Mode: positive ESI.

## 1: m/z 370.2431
370.2430 100 C16H36NO8+ (precursor)
132.1021 39 C6H14NO2+
114.0917 22 C6H12NO+
220.1545 22 C10H22NO4+
217.0775 10
89.0611 9
173.0942 5
245.0736 4
176.1307 3
143.1086 3
140.0697 3
88.0770 3
125.0971 3
97.0292 3 C5H5O2+
259.0547 3
238.1197 3
308.2093 3
85.0294 2 C4H5O2+
187.0298 2
183.1016 2 C10H15O3+
153.0906 2 C9H13O2+
314.7759 2
107.0869 2
Annotation: Tentative composition C16H36NO8+. This ion alone may not settle the call. Estimated probability 0.56. RT = 1.0 min

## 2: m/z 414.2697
414.2695 100 C18H40NO9+ (precursor)
114.0916 23 C6H12NO+
176.1283 18 C8H18NO3+
220.1543 17 C10H22NO4+
132.1021 17 C6H14NO2+
264.1811 9 C12H26NO5+
325.0736 8
308.2054 6
89.0610 5
173.0222 3
140.0688 2
139.0402 2
177.1336 2
352.2374 2
261.0674 1
115.0959 1
133.1069 1
151.0767 1
257.0740 1
221.1595 1
308.1763 1
88.0767 1 C4H10NO+
86.0977 1
110.0722 1
309.2138 1
267.0031 1
111.0818 1
123.0450 1
Annotation: Likely formula C18H39NO9 ([M+H]+, ion C18H40NO9+). Estimated probability 0.88. RT = 1.5 min

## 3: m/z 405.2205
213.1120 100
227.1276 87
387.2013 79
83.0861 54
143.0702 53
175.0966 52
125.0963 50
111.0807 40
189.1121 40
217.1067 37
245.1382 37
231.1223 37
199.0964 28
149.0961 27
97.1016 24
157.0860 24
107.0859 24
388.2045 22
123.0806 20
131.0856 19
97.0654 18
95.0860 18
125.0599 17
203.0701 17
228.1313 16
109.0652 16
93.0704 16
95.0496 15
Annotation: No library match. No confident formula. Low-mass fragments fit 157.0860 C8H13O3+, 149.0961 C10H13O+, 143.0702 C7H11O3+, 131.0856 C10H11+, 125.0599 C7H9O2+, 111.0807 C7H11O+, 109.0652 C7H9O+, 107.0859 C8H11+, 97.1016 C7H13+, 97.0654 C6H9O+, 95.0860 C7H11+, 95.0496 C6H7O+, 93.0704 C7H9+, 83.0861 C6H11+. RT = 3.6 min

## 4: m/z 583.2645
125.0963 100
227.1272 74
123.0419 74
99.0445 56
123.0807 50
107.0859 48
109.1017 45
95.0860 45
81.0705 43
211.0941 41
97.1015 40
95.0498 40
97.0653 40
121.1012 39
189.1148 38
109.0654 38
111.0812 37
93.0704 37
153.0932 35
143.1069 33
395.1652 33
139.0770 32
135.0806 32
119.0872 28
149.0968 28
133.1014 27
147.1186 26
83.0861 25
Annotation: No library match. No confident formula. Low-mass fragments fit 149.0968 C10H13O+, 143.1069 C8H15O2+, 133.1014 C10H13+, 111.0812 C7H11O+, 109.1017 C8H13+, 109.0654 C7H9O+, 107.0859 C8H11+, 99.0445 C5H7O2+, 97.1015 C7H13+, 97.0653 C6H9O+, 95.0860 C7H11+, 95.0498 C6H7O+, 93.0704 C7H9+, 83.0861 C6H11+, 81.0705 C6H9+. RT = 4.5 min

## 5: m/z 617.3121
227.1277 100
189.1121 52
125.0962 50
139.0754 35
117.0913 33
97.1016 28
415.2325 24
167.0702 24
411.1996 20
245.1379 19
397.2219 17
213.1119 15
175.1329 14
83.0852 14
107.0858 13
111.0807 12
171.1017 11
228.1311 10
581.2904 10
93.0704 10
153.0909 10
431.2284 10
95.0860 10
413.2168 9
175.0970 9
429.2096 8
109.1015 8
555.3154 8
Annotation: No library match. Formula candidates: C37H45O8+, score 0.34. Precursor loses 2 H2O to 581.2904. Low-mass fragments fit 171.1017 C9H15O3+, 117.0913 C6H13O2+, 111.0807 C7H11O+, 109.1015 C8H13+, 107.0858 C8H11+, 97.1016 C7H13+, 95.0860 C7H11+, 93.0704 C7H9+, 83.0852 C6H11+. RT = 4.5 min

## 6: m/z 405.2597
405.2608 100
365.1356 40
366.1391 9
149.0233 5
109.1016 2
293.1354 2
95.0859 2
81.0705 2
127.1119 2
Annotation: Tentative composition C22H38NaO5+. This ion alone may not settle the call. RT = 5.3 min

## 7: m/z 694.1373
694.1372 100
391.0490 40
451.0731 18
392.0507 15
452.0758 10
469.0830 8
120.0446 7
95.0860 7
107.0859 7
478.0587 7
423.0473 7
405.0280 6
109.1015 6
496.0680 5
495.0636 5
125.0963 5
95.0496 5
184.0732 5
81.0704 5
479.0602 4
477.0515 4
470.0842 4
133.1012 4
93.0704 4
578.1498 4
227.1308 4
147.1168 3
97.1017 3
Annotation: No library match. Formula candidates: C26H33NO19P+, score 0.20; C31H29NNaO16+, score 0.09. Low-mass fragments fit 147.1168 C11H15+, 133.1012 C10H13+, 109.1015 C8H13+, 107.0859 C8H11+, 97.1017 C7H13+, 95.0860 C7H11+, 95.0496 C6H7O+, 93.0704 C7H9+, 81.0704 C6H9+. RT = 5.4 min

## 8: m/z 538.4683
85.1018 100 C6H13+
89.0602 40
117.0913 38 C6H13O2+
299.2942 22
183.2106 19 C13H27+
241.2524 19 C16H33O+
99.1173 16 C7H15+
413.3236 15
113.1328 12 C8H17+
147.1016 10 C7H15O3+
127.1483 9 C9H19+
447.3465 9
97.1016 8 C7H13+
111.1172 8 C8H15+
133.0860 8
87.0446 7 C4H7O2+
86.1050 7
101.0965 6 C6H13O+
205.1433 6 C10H21O4+
300.2976 6
83.0862 5 C6H11+
223.1542 5 C10H23O5+
414.3265 5
521.4402 5 C29H61O7+ (loss of NH3)
141.1638 5 C10H21+
103.0758 4 C5H11O2+
107.0707 4 C4H11O3+
125.1328 4
Annotation: Likely formula C29H60O7 ([M+NH4]+, ion C29H64NO7+). Estimated probability 0.79. RT = 6.1 min.
Candidates for C29H60O7 [M+NH4]+, with the chance of each: CCCCCCCCCCCCCCOCC(C)OCC(C)OCC(C)OCCOCCOCCO, p=30%; CCCCCCCCCCCCCCCOCC(C)OCC(C)OCCOCCOCCOCCO, p=4%; not listed, p=66%

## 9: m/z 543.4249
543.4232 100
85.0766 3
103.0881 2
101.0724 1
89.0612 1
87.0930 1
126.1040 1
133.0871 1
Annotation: Tentative composition C29H60NaO7+. A better scan would help confirm this. RT = 6.1 min

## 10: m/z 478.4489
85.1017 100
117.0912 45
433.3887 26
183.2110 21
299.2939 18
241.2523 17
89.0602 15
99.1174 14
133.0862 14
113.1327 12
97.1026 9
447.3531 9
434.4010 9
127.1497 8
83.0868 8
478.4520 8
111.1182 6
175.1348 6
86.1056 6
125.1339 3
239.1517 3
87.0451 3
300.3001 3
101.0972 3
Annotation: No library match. No confident formula. Low-mass fragments fit 133.0862 C6H13O3+, 117.0912 C6H13O2+, 113.1327 C8H17+, 99.1174 C7H15+, 89.0602 C4H9O2+, 85.1017 C6H13+. Possible markers: 89.0602 (polyethylene glycol unit). RT = 6.2 min

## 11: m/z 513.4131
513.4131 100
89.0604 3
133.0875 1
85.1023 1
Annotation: Likely formula C28H58O6 ([M+Na]+, ion C28H58NaO6+). Class: Organooxygen compounds. This ion alone may not settle the call. Estimated probability 0.86. RT = 6.3 min

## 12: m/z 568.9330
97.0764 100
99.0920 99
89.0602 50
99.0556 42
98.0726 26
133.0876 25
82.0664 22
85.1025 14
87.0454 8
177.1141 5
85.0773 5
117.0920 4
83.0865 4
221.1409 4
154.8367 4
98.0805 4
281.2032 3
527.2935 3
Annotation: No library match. No confident formula. Low-mass fragments fit 99.0920 C5H11N2+, 99.0556 C4H7N2O+, 97.0764 C5H9N2+, 89.0602 C4H9O2+. Possible markers: 89.0602 (polyethylene glycol unit). RT = 6.4 min

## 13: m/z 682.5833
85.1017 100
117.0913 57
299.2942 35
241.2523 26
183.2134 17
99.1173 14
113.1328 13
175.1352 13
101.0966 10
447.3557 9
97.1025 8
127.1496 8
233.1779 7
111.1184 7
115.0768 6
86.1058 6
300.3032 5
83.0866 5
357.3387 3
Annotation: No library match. No confident formula. Low-mass fragments fit 117.0913 C6H13O2+, 113.1328 C8H17+, 101.0966 C6H13O+, 99.1173 C7H15+, 85.1017 C6H13+. RT = 6.8 min

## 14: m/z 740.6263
85.1017 100 C6H13+
117.0914 76 C6H13O2+
299.2994 30
241.2564 23
99.1180 17
175.1336 14 C9H19O3+
183.2122 11
115.0766 10
86.1059 8
87.0457 8
111.1179 7 C8H15+
83.0866 7 C6H11+
89.0611 6
118.0954 6
101.0969 6 C6H13O+
556.2491 5
113.1334 5 C8H17+
145.1193 5
82.9542 5
85.0667 5
Annotation: Tentative composition C40H86NO10+. A better scan would help confirm this. Estimated probability 0.62. RT = 7.0 min

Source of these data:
Listed for the study as a whole: Homo sapiens, environmental samples
Instrument: Orbitrap (Q-Exactive)
Study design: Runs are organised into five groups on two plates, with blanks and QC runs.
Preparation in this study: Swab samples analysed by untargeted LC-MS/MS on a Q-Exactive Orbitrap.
Material: swab
MassIVE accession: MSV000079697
